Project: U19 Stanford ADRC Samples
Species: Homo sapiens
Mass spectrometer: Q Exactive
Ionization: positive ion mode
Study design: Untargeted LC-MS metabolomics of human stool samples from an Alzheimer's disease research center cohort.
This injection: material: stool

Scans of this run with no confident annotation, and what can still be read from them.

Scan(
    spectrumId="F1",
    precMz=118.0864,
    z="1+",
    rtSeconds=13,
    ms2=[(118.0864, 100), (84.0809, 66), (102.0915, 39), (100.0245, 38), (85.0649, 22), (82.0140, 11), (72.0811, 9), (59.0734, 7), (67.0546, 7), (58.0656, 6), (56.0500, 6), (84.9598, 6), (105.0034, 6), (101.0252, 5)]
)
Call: The ion is C5H12NO2+.

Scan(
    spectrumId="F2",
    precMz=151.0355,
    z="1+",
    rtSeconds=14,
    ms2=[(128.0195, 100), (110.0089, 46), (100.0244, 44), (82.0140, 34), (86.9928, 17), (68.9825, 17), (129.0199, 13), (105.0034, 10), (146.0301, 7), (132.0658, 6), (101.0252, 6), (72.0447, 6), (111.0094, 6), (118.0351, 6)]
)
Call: Reads as magnesium adduct ion (MgC5H7N2O2+). Estimated probability 0.79.

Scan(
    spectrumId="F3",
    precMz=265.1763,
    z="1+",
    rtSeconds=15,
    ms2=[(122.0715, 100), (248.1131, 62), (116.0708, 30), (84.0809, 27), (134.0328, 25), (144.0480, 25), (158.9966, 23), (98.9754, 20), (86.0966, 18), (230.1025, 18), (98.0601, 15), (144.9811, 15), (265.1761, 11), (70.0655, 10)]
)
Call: Tentative composition C11H25N2O5+. This scan alone may not settle the call.

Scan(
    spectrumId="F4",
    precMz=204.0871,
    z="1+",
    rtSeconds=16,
    ms2=[(186.0764, 100, "C8H12NO4+"), (84.0445, 41, "C4H6NO+"), (130.0502, 36, "C5H8NO3+"), (142.0501, 35, "C6H8NO3+"), (114.0552, 25, "C5H8NO2+"), (138.0553, 25, "C7H8NO2+"), (140.0709, 17, "C7H10NO2+"), (204.0869, 13, "C8H14NO5+ precursor"), (126.0552, 11, "C6H8NO2+"), (187.0797, 10), (84.0809, 10, "C5H10N+"), (144.0658, 9, "C6H10NO3+"), (168.0657, 9, "C8H10NO3+"), (116.0708, 8, "C5H10NO2+")]
)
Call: Ion C8H14NO5+, likely [M+H]+ of C8H13NO5; structure open. Estimated probability 0.85.

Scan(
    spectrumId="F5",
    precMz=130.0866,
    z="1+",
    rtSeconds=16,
    ms2=[(114.0915, 100), (84.0809, 57, "C5H10N+"), (72.0811, 48, "C4H10N+"), (84.0445, 39, "C4H6NO+"), (86.0965, 28, "C5H12N+"), (130.0866, 28, "C6H12NO2+ precursor"), (70.0654, 10, "C4H8N+"), (72.0447, 9, "C3H6NO+"), (85.0842, 3), (60.0561, 3)]
)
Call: Ion C6H12NO2+, likely [M+H]+ of C6H11NO2; structure open. Estimated probability 0.97.
Ranked candidates for C6H11NO2 [M+H]+: 17% Pipecolic acid, O=C(O)C1CCCCN1; 4% 2-iminohexanoic acid, CCCCC(=N)C(=O)O; 79% something else

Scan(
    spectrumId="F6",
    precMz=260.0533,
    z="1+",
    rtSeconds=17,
    ms2=[(84.0810, 100, "C5H10N+"), (260.0533, 60, "C6H15NO8P+ precursor"), (116.0708, 55, "C5H10NO2+"), (70.0655, 55, "C4H8N+"), (86.0966, 50, "C5H12N+"), (147.1131, 50), (130.0867, 49, "C6H12NO2+"), (129.1025, 47), (144.1023, 36), (100.0758, 29, "C5H10NO+"), (227.1142, 28), (132.0771, 26), (114.0664, 22), (72.0811, 21, "C4H10N+")]
)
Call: Tentative composition C6H15NO8P+. This scan alone may not settle the call. Estimated probability 0.82.

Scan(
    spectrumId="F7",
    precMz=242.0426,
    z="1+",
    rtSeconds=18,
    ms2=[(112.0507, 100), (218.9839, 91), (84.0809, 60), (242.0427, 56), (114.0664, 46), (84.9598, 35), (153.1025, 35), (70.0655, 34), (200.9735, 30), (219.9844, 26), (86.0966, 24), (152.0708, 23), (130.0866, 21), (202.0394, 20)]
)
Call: Tentative composition C8H13KNO5+. Another ion of the same compound would help confirm this.

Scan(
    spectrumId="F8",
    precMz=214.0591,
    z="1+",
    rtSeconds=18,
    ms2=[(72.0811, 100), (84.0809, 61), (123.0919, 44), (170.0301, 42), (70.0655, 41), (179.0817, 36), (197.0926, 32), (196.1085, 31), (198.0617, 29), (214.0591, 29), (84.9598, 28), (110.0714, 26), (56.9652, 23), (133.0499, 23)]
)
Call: Tentative composition C6H13KN3O3+.

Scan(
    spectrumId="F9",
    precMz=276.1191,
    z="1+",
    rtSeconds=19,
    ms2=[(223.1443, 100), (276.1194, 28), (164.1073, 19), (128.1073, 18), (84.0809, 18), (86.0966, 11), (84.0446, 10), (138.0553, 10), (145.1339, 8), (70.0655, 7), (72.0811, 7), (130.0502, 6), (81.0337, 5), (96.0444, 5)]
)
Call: Tentative composition C10H18N3O6+. This scan alone may not settle the call. Some main peaks are unassigned, so the spectrum may be mixed.

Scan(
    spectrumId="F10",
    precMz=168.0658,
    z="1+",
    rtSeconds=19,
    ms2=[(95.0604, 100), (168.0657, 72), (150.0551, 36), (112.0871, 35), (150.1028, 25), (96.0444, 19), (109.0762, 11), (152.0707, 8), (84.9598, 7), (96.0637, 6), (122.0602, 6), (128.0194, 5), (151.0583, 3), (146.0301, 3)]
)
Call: The ion is C8H10NO3+.

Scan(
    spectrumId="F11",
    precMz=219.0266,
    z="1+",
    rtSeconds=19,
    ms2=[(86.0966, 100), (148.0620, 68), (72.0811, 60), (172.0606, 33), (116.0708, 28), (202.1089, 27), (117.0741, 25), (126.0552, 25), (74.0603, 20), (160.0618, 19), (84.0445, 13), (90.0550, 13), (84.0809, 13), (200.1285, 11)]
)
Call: Fragments with one fitting formula: 90.0550 C3H8NO2+, 84.0445 C4H6NO+, 74.0603 C3H8NO+.

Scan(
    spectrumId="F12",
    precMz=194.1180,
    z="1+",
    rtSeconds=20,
    ms2=[(194.1181, 100, "C11H16NO2+ precursor"), (107.0731, 8, "C7H9N+•"), (108.0809, 6, "C7H10N+"), (96.0445, 5, "C5H6NO+"), (87.0442, 4, "C4H7O2+"), (109.0762, 3), (86.0966, 2, "C5H12N+"), (178.0865, 2, "C10H12NO2+"), (176.0920, 2), (84.0809, 2, "C5H10N+"), (158.0813, 2), (150.0916, 2, "C9H12NO+"), (176.1073, 2, "C11H14NO+"), (118.0323, 1)]
)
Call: Ion C11H16NO2+, likely [M+H]+ of C11H15NO2; structure open. Estimated probability 0.74.

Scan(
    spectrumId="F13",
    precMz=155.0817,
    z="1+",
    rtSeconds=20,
    ms2=[(110.0715, 100), (137.0713, 79, "C7H9N2O+"), (95.0604, 73, "C5H7N2+"), (155.0817, 32, "C7H11N2O2+ precursor"), (72.0811, 13, "C4H10N+"), (85.0762, 13, "C4H9N2+"), (112.0871, 12), (138.0553, 11, "C7H8NO2+"), (136.0873, 9), (138.0745, 7), (128.0345, 6), (96.0638, 6), (126.0552, 5, "C6H8NO2+"), (109.0762, 5, "C6H9N2+")]
)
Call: Ion C7H11N2O2+, likely [M+H]+ of C7H10N2O2; structure open. Estimated probability 0.94.
Ranked candidates for C7H10N2O2 [M+H]+: 13% 3-(1-methylimidazol-4-yl)propanoic acid, Cn1cnc(CCC(=O)O)c1; 87% something else

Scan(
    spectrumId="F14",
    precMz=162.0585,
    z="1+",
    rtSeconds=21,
    ms2=[(116.0530, 100, "C5H10NS+"), (162.0585, 68, "C6H12NO2S+ precursor"), (120.0116, 46, "C3H6NO2S+"), (145.0321, 11, "C6H9O2S+"), (74.0062, 10, "C2H4NS+"), (125.0600, 9), (97.0649, 8, "C6H9O+"), (102.0632, 8), (60.0813, 8, "C3H10N+"), (79.0545, 7, "C6H7+"), (143.0706, 6), (85.0285, 6, "C4H5O2+"), (117.0564, 5), (101.0598, 5, "C5H9O2+")]
)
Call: Tentatively S-allyl-L-cysteine, C=CCSCC(N)C(=O)O (C6H11NO2S, [M+H]+). Estimated probability 0.55.
Ranked candidates for C6H11NO2S [M+H]+: 55% S-allyl-L-cysteine, C=CCSCC(N)C(=O)O; 5% 6-methylthiomorpholine-3-carboxylic acid, CC1CNC(C(=O)O)CS1; 3% 5-methylthiomorpholine-3-carboxylic acid, CC1CSCC(C(=O)O)N1; 37% something else

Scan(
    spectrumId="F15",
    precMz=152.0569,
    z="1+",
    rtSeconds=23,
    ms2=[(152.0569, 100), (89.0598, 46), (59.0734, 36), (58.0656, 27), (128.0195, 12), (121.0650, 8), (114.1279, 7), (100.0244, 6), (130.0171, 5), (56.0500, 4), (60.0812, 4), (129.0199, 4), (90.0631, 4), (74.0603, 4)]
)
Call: The ion is C5H6N5O+. Some main peaks are unassigned, so the spectrum may be mixed.

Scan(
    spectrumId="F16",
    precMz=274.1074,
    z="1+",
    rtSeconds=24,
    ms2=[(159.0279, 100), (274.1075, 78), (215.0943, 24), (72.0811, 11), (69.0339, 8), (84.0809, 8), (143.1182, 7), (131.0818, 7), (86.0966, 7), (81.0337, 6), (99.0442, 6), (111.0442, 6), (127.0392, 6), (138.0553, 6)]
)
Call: Fragments with one fitting formula: 143.1182 C7H15N2O+, 138.0553 C7H8NO2+, 131.0818 C5H11N2O2+, 127.0392 C6H7O3+, 111.0442 C6H7O2+, 99.0442 C5H7O2+, 86.0966 C5H12N+, 84.0809 C5H10N+, 81.0337 C5H5O+, 72.0811 C4H10N+, 69.0339 C4H5O+.

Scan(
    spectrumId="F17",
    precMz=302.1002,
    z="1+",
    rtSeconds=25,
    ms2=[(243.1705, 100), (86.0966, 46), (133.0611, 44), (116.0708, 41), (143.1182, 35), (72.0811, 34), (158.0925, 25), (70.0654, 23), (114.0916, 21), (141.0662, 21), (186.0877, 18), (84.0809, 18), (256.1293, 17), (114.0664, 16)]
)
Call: The ion is C11H21KNO6+. Another ion of the same compound would help confirm this.

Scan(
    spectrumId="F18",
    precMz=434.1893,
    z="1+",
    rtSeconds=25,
    ms2=[(434.1893, 100, "C17H32N5O4S2+ precursor"), (169.0974, 49, "C8H13N2O2+"), (72.0811, 42, "C4H10N+"), (201.0697, 31), (127.0869, 21, "C6H11N2O+"), (70.0655, 13, "C4H8N+"), (145.0610, 13, "C5H9N2O3+"), (323.1574, 13, "C12H27N4O2S2+"), (84.0809, 9, "C5H10N+"), (416.1788, 8, "C17H30N5O3S2+"), (86.0966, 7, "C5H12N+"), (112.0395, 6, "C5H6NO2+"), (118.0864, 6, "C5H12NO2+"), (235.0573, 6)]
)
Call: Ion C17H32N5O4S2+, likely [M+H]+ of C17H31N5O4S2; structure open. Estimated probability 0.84.

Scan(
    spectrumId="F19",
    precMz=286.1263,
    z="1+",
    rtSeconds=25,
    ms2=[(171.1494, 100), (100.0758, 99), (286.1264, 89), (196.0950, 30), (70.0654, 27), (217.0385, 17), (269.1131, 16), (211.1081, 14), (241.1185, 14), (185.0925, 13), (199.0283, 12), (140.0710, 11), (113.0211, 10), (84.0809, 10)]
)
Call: The ion is C11H21NNaO6+. Another ion of the same compound would help confirm this.

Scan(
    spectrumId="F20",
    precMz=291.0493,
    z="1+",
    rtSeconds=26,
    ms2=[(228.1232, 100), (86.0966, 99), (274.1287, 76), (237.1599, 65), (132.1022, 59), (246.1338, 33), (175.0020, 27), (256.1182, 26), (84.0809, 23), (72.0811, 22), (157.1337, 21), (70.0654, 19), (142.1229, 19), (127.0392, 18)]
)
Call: Tentative composition C10H12KN4O4+. Another ion of the same compound would help confirm this. Some main peaks are unassigned, so the spectrum may be mixed.

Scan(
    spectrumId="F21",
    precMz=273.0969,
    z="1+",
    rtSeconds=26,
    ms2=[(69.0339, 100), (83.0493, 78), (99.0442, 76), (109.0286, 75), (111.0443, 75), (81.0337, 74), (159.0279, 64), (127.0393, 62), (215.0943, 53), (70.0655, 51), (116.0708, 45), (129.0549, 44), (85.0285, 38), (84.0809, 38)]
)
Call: Precursor loses C6H10O4 to 127.0393, C6H10O5 to 111.0443. Fragments with one fitting formula: 129.0549 C6H9O3+, 127.0393 C6H7O3+, 116.0708 C5H10NO2+, 111.0443 C6H7O2+, 109.0286 C6H5O2+, 99.0442 C5H7O2+, 85.0285 C4H5O2+, 84.0809 C5H10N+, 83.0493 C5H7O+, 81.0337 C5H5O+, 70.0655 C4H8N+, 69.0339 C4H5O+. Often a marker: 84.0809 (lysine or pipecolate immonium), 70.0655 (proline immonium); isomers are possible.

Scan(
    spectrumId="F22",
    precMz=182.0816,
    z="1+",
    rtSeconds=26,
    ms2=[(113.9639, 100), (136.0761, 81, "C8H10NO+"), (165.0549, 36, "C9H9O3+"), (123.0443, 33, "C7H7O2+"), (141.9589, 24), (131.9746, 21), (182.0816, 20, "C9H12NO3+ precursor"), (119.0494, 17, "C8H7O+"), (147.0443, 16, "C9H7O2+"), (159.9693, 14), (72.9374, 10), (150.0552, 9, "C8H8NO2+"), (166.0502, 9, "C8H8NO3+"), (164.0707, 9, "C9H10NO2+")]
)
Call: The ion is C9H12NO3+. Likely class: Carboxylic acids and derivatives. May be an in-source fragment. Estimated probability 1.00.

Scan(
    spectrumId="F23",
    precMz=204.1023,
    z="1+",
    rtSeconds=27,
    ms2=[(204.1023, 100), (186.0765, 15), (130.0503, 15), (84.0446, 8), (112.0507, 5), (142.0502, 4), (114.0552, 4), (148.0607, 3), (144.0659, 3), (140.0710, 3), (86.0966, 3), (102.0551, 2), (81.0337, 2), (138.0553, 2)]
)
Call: Tentative composition C12H14NO2+. Another ion of the same compound would help confirm this.

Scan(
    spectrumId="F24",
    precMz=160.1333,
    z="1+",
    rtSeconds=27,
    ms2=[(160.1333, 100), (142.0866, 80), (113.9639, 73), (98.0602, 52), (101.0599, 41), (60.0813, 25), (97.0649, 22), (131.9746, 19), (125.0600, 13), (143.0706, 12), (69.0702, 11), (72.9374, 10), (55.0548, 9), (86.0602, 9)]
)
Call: The ion is C8H18NO2+.

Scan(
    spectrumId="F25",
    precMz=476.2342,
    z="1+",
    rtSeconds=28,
    ms2=[(143.0706, 100, "C7H11O3+"), (113.0599, 75, "C6H9O2+"), (97.0286, 48, "C5H5O2+"), (185.0813, 40, "C9H13O4+"), (85.0286, 35, "C4H5O2+"), (155.0705, 18, "C8H11O3+"), (87.0442, 16, "C4H7O2+"), (203.0919, 13, "C9H15O5+"), (101.0599, 13, "C5H9O2+"), (59.0497, 9, "C3H7O+"), (144.0739, 7), (161.0811, 6, "C7H13O4+"), (127.0757, 6, "C7H11O2+"), (81.0337, 6, "C5H5O+")]
)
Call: Ion C18H38NO13+, likely [M+NH4]+ of C18H34O13; structure open. Estimated probability 0.88.

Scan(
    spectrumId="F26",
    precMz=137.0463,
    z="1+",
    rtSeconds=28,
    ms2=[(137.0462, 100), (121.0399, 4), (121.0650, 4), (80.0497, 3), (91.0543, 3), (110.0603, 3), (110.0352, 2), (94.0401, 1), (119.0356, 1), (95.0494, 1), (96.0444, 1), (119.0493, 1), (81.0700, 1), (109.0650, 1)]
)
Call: Ion C5H5N4O+, likely [M+H]+ of C5H4N4O; structure open.

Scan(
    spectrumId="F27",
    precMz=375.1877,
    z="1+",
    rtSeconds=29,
    ms2=[(86.0966, 100, "C5H12N+"), (341.1709, 50), (200.1399, 49, "C9H18N3O2+"), (293.1499, 42), (216.1234, 32, "C10H18NO4+"), (134.0451, 30, "C4H8NO4+"), (84.0810, 26, "C5H10N+"), (72.0811, 24, "C4H10N+"), (147.0768, 22, "C5H11N2O3+"), (84.0446, 22, "C4H6NO+"), (116.0709, 22, "C5H10NO2+"), (215.1394, 21, "C10H19N2O3+"), (129.1025, 21, "C6H13N2O+"), (201.1239, 21, "C9H17N2O3+")]
)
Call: Tentatively Leu-Asp-Gln, CC(C)CC(N)C(=O)NC(CC(=O)O)C(=O)NC(CCC(N)=O)C(=O)O or a related isomer (C15H26N4O7, [M+H]+). Estimated probability 0.52.

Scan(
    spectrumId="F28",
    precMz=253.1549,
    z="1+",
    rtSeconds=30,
    ms2=[(236.1284, 100, "C13H18NO3+"), (253.1549, 79, "C13H21N2O3+ precursor"), (72.0811, 65, "C4H10N+ (piece *CCCCN)"), (165.0549, 32, "C9H9O3+ (piece *C(=O)CCc1ccc(O)c(O)c1)"), (123.0443, 28, "C7H7O2+ (piece *Cc1ccc(O)c(O)c1)"), (237.1320, 17), (84.0810, 5, "C5H10N+"), (137.0462, 5), (236.0923, 3), (166.0581, 3), (110.0715, 3)]
)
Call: [M+H]+ of C13H20N2O3, probably N-(4-aminobutyl)-3-(3,4-dihydroxyphenyl)propanimidic acid, NCCCCNC(=O)CCc1ccc(O)c(O)c1. Likely class: Phenols. Estimated probability 0.73.
Ranked candidates for C13H20N2O3 [M+H]+: 73% N-(4-aminobutyl)-3-(3,4-dihydroxyphenyl)propanimidic acid, NCCCCNC(=O)CCc1ccc(O)c(O)c1; 27% something else

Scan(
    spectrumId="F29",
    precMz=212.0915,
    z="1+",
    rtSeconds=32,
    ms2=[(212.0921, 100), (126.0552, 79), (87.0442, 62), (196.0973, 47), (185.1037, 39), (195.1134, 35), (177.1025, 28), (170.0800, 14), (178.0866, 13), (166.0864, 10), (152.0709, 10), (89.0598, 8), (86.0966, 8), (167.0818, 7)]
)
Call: Tentative composition C10H14NO4+.
